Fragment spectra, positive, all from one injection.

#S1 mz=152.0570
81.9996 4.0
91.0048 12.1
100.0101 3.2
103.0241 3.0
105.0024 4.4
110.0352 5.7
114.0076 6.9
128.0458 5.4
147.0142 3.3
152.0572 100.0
Ion formula C5H6N5O+; adduct and structure open. It comes off at 144 s.

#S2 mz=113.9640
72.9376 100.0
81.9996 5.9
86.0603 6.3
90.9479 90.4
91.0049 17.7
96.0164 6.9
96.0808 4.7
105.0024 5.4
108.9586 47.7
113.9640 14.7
Probably not a sample metabolite as such: iron adduct ion, FeC2H4NO+. (p = 0.97). It comes off at 144 s.

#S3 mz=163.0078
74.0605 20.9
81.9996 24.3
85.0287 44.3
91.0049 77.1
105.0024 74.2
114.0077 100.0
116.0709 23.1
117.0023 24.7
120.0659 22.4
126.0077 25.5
Mass differences fit CH2O2 to 117.0023. Small ions: 85.0287 C4H5O2+. It comes off at 147 s.

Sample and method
Species named by the depositors: Solanum lycopersicum
MS platform: Q Exactive
Extract: methanol-water (1:1)
Method: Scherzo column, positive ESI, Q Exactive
Dataset: Tomato Endophyte Positive Mode
Keywords: Tomato, Endophyte
Repository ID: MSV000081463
